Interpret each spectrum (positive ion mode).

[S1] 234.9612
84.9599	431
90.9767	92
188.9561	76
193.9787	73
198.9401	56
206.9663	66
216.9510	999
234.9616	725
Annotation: Likely inorganic or metal-containing ion. Eluted at 0.7 min.

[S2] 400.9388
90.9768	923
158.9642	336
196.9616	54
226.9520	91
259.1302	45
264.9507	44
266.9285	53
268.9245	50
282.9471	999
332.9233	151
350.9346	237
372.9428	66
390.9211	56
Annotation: Likely inorganic or metal-containing ion. Eluted at 0.7 min.

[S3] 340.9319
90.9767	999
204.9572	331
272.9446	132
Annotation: Likely inorganic or metal-containing ion. Eluted at 0.7 min.

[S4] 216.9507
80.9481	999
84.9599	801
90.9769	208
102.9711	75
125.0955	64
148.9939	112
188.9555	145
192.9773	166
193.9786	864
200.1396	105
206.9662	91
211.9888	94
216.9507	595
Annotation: Likely inorganic or metal-containing ion. Eluted at 0.7 min.

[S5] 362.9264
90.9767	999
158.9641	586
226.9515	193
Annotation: Likely inorganic or metal-containing ion. Eluted at 0.7 min.

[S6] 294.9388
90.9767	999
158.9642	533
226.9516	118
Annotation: Likely inorganic or metal-containing ion. Eluted at 0.7 min.

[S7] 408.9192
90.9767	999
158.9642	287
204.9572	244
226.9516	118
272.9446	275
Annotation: Likely inorganic or metal-containing ion. Eluted at 0.7 min.

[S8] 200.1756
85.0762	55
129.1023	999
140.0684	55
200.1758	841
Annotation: Ion formula probably C10H22N3O+. Eluted at 0.7 min.
Peak assignments: m/z 200.1758 precursor; m/z 129.1023 C6H13N2O+ (loss of C4H9N); m/z 85.0762 C4H9N2+

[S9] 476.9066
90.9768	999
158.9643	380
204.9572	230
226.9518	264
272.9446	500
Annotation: Likely inorganic or metal-containing ion. Eluted at 0.7 min.

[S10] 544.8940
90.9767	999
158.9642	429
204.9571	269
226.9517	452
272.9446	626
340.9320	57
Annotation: Likely inorganic or metal-containing ion. Eluted at 0.7 min.

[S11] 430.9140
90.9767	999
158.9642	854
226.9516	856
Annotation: Probably not a sample metabolite as such: salt cluster ion, C6H6O12Na7+. Eluted at 0.7 min.

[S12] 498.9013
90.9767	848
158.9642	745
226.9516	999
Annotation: Probably not a sample metabolite as such: salt cluster ion, C7H3O10F6Na6+. Eluted at 0.7 min.

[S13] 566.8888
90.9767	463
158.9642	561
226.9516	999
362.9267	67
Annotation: Likely inorganic or metal-containing ion. Eluted at 0.7 min.

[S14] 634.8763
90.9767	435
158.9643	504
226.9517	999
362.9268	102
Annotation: Likely inorganic or metal-containing ion. Eluted at 0.7 min.

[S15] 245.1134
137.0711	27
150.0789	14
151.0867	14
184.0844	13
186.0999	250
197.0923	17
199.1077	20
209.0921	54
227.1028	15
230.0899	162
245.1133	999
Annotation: [M+H]+ of C10H16N2O5, probably Palythine, COC1=C(NCC(=O)O)CC(O)(CO)CC1=N. Eluted at 0.8 min.
Ranked candidates for C10H16N2O5 [M+H]+: Palythine, COC1=C(NCC(=O)O)CC(O)(CO)CC1=N, p=0.79; other, p=0.21
Peak assignments: m/z 245.1133 precursor; m/z 230.0899 C9H14N2O5+•; m/z 227.1028 C10H15N2O4+ (loss of H2O); m/z 209.0921 C10H13N2O3+ (loss of 2 H2O); m/z 199.1077 C9H15N2O3+ (loss of CH2O2); m/z 197.0923 C9H13N2O3+ (loss of CH4O2); m/z 151.0867 C8H11N2O+ (loss of C2H6O4); m/z 137.0711 C7H9N2O+

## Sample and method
Source given for the study: environmental samples
Preparation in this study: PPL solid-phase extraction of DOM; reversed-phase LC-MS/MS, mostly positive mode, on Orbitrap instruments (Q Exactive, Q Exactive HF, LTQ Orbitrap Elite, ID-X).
Extract: PPL solid-phase extraction
Material: algae extract 45% in marine DOM
Method: laboratory 1
Data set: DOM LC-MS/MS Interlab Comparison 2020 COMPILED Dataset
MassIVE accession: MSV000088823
